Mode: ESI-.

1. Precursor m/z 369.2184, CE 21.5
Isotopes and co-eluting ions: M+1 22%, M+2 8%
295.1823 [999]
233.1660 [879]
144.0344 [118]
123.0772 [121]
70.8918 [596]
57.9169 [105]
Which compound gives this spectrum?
The ion is C22H29N2O3-. A better scan would help confirm this. RT 17.8 min.

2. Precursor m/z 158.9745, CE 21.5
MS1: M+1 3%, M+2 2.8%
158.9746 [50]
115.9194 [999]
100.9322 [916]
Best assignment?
Likely inorganic or metal-containing ion. RT 17.7 min.

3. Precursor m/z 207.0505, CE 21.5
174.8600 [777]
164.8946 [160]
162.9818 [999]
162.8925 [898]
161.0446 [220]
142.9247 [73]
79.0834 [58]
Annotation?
Likely inorganic or metal-containing ion. The spectrum may be mixed. RT 17.8 min.

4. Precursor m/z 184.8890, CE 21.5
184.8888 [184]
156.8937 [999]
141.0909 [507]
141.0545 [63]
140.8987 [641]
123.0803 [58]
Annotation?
Precursor loses CO to 156.8937, CO2 to 140.8987. No formula scored well. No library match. RT 17.8 min.

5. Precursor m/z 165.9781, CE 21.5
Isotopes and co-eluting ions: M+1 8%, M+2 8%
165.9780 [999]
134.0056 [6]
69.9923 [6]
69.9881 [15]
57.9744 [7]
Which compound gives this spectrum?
Likely inorganic or metal-containing ion. A better scan would help confirm this. RT 17.7 min.

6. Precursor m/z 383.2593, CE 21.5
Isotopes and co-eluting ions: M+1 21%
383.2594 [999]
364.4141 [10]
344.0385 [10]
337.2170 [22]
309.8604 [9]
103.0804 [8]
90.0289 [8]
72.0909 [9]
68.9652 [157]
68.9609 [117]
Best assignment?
Precursor loses C2H6O to 337.2170. The ion is C25H35O3-. A better scan would help confirm this. RT 17.7 min.

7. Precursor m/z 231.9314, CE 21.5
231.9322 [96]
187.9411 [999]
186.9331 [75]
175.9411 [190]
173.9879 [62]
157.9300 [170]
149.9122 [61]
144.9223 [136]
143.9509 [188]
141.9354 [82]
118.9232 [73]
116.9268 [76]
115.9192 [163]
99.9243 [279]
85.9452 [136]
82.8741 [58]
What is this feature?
Likely inorganic or metal-containing ion. The spectrum may be mixed. RT 17.8 min.

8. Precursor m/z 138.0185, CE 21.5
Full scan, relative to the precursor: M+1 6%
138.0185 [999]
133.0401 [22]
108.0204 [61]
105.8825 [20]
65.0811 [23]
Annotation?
Likely inorganic or metal-containing ion. A better scan would help confirm this. RT 17.7 min.

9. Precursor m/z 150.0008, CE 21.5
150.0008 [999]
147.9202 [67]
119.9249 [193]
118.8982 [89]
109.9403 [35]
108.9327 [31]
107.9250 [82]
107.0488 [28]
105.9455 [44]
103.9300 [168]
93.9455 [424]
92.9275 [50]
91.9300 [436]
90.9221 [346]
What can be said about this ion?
Likely inorganic or metal-containing ion. The spectrum may be mixed. RT 17.8 min.

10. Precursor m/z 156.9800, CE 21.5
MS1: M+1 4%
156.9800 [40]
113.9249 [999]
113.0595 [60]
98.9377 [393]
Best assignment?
Likely inorganic or metal-containing ion. RT 17.8 min.

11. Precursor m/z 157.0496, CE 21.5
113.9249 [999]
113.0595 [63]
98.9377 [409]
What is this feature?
Likely inorganic or metal-containing ion. The spectrum may be mixed. RT 17.6 min.

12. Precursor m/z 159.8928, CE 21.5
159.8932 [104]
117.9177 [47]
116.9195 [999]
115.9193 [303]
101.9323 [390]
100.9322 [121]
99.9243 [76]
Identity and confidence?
Likely inorganic or metal-containing ion. The spectrum may be mixed. RT 17.8 min.

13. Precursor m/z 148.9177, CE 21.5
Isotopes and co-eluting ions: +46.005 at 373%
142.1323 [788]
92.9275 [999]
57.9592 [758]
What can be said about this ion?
Likely inorganic or metal-containing ion. A better scan would help confirm this. RT 17.8 min.

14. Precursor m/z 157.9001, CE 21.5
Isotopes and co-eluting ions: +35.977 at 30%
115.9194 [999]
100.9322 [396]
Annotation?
Likely inorganic or metal-containing ion. RT 17.7 min.

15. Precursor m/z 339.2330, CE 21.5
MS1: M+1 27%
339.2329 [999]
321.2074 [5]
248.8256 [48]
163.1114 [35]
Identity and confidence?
The ion is C23H31O2-. RT 17.7 min.

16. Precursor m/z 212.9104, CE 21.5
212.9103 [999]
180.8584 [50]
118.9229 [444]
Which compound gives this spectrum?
Likely inorganic or metal-containing ion. RT 17.8 min.

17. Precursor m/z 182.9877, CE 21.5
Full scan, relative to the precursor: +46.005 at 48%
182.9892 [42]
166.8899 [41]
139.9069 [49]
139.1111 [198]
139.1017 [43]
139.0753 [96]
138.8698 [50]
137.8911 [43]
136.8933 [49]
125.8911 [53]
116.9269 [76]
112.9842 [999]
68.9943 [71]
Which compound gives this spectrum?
Likely inorganic or metal-containing ion. RT 17.8 min.

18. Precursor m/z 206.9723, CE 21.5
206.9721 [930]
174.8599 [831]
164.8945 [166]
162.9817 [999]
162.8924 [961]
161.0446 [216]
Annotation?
Likely inorganic or metal-containing ion. The spectrum may be mixed. RT 17.8 min.

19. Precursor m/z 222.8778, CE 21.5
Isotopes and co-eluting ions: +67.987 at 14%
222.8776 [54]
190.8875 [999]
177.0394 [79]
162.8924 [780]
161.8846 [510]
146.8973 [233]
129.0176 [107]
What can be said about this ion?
Likely inorganic or metal-containing ion. RT 17.7 min.

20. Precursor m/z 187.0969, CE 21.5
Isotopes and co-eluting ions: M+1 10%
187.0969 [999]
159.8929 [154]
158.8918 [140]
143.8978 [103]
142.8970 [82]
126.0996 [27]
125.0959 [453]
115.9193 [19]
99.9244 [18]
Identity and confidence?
Likely inorganic or metal-containing ion. A better scan would help confirm this. RT 17.7 min.

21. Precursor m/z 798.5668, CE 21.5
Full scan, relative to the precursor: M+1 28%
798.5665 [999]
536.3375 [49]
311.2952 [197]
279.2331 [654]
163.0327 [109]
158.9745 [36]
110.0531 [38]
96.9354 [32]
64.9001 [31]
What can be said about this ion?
C44H81NO9P-; most likely C44H82NO9P as [M-H]-. No structure assigned. RT 17.6 min.

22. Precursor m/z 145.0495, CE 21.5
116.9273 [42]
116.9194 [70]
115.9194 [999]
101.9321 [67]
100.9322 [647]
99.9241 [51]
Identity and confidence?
Likely inorganic or metal-containing ion. The spectrum may be mixed. RT 17.7 min.

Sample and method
Species: Solanum lycopersicum
Mass spectrometer: Thermo Q Exactive Plus Orbitrap
Preparation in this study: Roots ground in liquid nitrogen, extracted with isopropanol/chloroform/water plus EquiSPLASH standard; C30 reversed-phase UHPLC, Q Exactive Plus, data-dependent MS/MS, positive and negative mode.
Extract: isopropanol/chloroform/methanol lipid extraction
Method: C30 reversed phase, negative mode
Strain: Moneymaker
Material: roots
Treatment: control (no waterlogging)
Project: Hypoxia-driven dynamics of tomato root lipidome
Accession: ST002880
